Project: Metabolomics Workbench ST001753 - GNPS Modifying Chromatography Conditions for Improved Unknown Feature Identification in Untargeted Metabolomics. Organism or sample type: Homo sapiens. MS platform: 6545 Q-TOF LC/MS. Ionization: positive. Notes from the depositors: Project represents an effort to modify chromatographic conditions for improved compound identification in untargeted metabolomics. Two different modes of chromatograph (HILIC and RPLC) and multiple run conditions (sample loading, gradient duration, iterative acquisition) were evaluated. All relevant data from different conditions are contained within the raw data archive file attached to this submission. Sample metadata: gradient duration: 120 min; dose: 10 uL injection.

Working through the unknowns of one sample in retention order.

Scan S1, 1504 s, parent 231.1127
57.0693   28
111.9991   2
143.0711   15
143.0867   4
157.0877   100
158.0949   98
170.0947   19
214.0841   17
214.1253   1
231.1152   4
Fragments with one fitting formula: 57.0693 C4H9+.

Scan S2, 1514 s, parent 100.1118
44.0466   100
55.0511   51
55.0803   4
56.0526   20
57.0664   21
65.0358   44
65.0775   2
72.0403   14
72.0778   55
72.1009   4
Composition C6H14N+; not identified further. A better scan would help confirm this. Some main peaks are unassigned, so the spectrum may be mixed.

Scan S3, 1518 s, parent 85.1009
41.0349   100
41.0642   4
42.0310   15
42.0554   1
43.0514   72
Composition C6H13+; not identified further. A better scan would help confirm this. Some main peaks are unassigned, so the spectrum may be mixed.

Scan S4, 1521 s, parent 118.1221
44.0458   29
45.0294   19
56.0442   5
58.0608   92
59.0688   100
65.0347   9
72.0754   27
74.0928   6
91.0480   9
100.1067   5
Composition C6H16NO+; not identified further. Some main peaks are unassigned, so the spectrum may be mixed.

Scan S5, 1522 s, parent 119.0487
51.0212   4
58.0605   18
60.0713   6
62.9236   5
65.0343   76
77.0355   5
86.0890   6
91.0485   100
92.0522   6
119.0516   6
Composition C8H7O+; not identified further. A better scan would help confirm this. Some main peaks are unassigned, so the spectrum may be mixed.

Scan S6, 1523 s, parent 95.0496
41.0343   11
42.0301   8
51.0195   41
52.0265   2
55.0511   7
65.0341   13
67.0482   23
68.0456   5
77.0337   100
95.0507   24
Tentative composition C6H7O+. May be an in-source fragment. Some main peaks are unassigned, so the spectrum may be mixed.

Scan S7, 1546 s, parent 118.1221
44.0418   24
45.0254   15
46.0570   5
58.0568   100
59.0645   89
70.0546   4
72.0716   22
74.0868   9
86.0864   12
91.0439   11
Tentative composition C6H16NO+. Some main peaks are unassigned, so the spectrum may be mixed.

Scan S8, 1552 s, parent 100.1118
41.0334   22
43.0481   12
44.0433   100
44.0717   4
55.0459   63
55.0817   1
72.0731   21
Tentative composition C6H14N+. Some main peaks are unassigned, so the spectrum may be mixed.

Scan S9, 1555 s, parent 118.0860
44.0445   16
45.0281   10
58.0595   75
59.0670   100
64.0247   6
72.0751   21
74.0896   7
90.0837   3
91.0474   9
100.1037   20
Composition C5H12NO2+; not identified further. Some main peaks are unassigned, so the spectrum may be mixed.

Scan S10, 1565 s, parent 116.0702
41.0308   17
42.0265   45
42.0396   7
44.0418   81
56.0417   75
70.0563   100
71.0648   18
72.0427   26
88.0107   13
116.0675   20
Composition C5H10NO2+; not identified further. A better scan would help confirm this. Some main peaks are unassigned, so the spectrum may be mixed.

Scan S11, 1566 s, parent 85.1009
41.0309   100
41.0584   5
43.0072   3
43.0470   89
Composition C6H13+; not identified further. Some main peaks are unassigned, so the spectrum may be mixed.

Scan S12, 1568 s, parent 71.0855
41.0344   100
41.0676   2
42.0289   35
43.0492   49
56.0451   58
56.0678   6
Composition C5H11+; not identified further. Some main peaks are unassigned, so the spectrum may be mixed.

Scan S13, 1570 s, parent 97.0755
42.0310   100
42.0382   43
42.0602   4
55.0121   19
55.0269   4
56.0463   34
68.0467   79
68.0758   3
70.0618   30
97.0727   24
Tentative composition C5H9N2+. May be an in-source fragment. Some main peaks are unassigned, so the spectrum may be mixed.

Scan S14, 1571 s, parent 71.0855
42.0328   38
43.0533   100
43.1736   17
Composition C5H11+; not identified further. (p = 1.00).
Assigned peaks: 43.0533 C3H7+ (loss of C2H4)

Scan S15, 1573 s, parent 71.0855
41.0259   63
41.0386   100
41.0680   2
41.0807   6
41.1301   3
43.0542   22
Composition C5H11+; not identified further. (p = 0.97).
Assigned peaks: 43.0542 C3H7+ (loss of C2H4); 41.0386 C3H5+ (loss of C2H6)

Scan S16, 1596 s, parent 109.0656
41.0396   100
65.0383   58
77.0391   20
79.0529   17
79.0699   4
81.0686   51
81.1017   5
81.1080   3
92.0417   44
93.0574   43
Losses from the precursor: CH4O to 77.0391. Fragments with one fitting formula: 77.0391 C6H5+, 65.0383 C5H5+, 41.0396 C3H5+.

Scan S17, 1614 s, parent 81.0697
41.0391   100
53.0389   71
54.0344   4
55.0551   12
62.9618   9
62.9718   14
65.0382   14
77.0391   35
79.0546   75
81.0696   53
Tentative composition C6H9+. (p = 0.73).
Assigned peaks: 81.0696 precursor; 65.0382 C5H5+ (loss of CH4); 55.0551 C4H7+ (loss of C2H2); 53.0389 C4H5+ (loss of C2H4); 41.0391 C3H5+ (loss of C3H4)

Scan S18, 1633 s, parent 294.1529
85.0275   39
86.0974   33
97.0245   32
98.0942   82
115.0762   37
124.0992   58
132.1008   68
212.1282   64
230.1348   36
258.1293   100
Tentative composition C12H24NO7+.

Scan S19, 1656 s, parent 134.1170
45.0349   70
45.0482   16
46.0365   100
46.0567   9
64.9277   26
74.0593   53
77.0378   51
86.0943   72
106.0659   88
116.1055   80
Ion C6H16NO2+, likely [M+H]+ of C6H15NO2; structure open. Some main peaks are unassigned, so the spectrum may be mixed.

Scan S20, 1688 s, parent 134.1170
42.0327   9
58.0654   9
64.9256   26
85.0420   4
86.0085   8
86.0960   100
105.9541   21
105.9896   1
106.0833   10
Tentative composition C6H16NO2+. The call may need more than this one scan. (p = 0.84).
Assigned peaks: 86.0960 C5H12N+ (loss of CH4O2); 58.0654 C3H8N+ (loss of C3H8O2)

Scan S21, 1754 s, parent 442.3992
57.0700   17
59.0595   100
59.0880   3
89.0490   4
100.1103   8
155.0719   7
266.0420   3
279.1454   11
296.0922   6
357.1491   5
Ranked ion formulas (unconfirmed): C25H52N3O3+ (49% of fragment height). Fragments with one fitting formula: 59.0595 C2H7N2+, 57.0700 C4H9+.

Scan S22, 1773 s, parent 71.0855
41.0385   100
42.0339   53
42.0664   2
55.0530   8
Composition C5H11+; not identified further. A better scan would help confirm this. (p = 0.98).
Assigned peaks: 41.0385 C3H5+ (loss of C2H6)

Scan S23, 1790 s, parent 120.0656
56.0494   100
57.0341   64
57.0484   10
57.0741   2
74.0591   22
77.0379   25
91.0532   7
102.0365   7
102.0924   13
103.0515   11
[M+H]+ of C4H9NO3; a weak lead is threonine, CC(O)C(N)C(=O)O or something close to it. (p = 0.60).
Possible structures for C4H9NO3 [M+H]+ (probability): threonine, CC(O)C(N)C(=O)O (0.36); N-(1,2-dihydroxypropyl)formamide, CC(O)C(O)NC=O (0.04); none of these (0.60)
Assigned peaks: 74.0591 C3H8NO+ (loss of CH2O2); 57.0341 C3H5O+ (loss of CH5NO2); 56.0494 C3H6N+ (loss of CH2O2 + H2O)

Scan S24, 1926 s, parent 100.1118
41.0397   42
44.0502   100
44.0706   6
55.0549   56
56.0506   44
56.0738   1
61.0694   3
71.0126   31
Ion C6H14N+, likely [M+H]+ of C6H13N; structure open. A better scan would help confirm this. (p = 0.82).
Assigned peaks: 55.0549 C4H7+ (loss of C2H7N); 44.0502 C2H6N+ (loss of C4H8)

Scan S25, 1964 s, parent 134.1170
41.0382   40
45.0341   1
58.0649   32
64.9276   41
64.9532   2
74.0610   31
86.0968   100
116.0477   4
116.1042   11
Ion C6H16NO2+, likely [M+H]+ of C6H15NO2; structure open. (p = 0.87).
Assigned peaks: 86.0968 C5H12N+ (loss of CH4O2); 74.0610 C3H8NO+ (loss of C3H8O); 58.0649 C3H8N+ (loss of C3H8O2); 41.0382 C3H5+ (loss of C3H11NO2)

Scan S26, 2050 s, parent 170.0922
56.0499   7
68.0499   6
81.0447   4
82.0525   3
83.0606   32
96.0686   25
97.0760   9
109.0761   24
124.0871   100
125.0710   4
Likely 1-Methyl-L-histidine, Cn1cnc(CC(N)C(=O)O)c1 (C7H11N3O2, [M+H]+). (p = 0.88).
Possible structures for C7H11N3O2 [M+H]+ (probability): 1-Methyl-L-histidine, Cn1cnc(CC(N)C(=O)O)c1 (0.88); none of these (0.12)
Assigned peaks: 124.0871 C6H10N3+ (loss of CH2O2); 109.0761 C6H9N2+ (loss of CH3NO2); 97.0760 C5H9N2+ (*Cc1cn(C)cn1); 83.0606 C4H7N2+ (*c1cn(C)cn1); 68.0499 C4H6N+; 56.0499 C3H6N+

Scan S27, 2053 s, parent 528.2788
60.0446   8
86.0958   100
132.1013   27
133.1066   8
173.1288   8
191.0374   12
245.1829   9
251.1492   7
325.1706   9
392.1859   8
Fragments with one fitting formula: 86.0958 C5H12N+, 60.0446 C2H6NO+. Often a marker: 86.0958 (leucine or isoleucine immonium); isomers are possible.

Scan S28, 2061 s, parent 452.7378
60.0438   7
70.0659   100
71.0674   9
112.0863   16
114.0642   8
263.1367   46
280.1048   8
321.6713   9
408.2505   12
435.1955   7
Fragments with one fitting formula: 112.0863 C5H10N3+, 70.0659 C4H8N+, 60.0438 C2H6NO+. Often a marker: 70.0659 (proline immonium); isomers are possible.

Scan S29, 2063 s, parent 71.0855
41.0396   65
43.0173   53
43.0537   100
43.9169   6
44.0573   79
Composition C5H11+; not identified further. (p = 0.95).
Assigned peaks: 43.0537 C3H7+ (loss of C2H4); 41.0396 C3H5+ (loss of C2H6)

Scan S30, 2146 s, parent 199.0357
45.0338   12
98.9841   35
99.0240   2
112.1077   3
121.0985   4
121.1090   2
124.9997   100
Tentative composition C5H12O6P+. (p = 0.68).
Assigned peaks: 124.9997 C2H6O4P+ (loss of C3H6O2); 98.9841 H4O4P+; 45.0338 C2H5O+
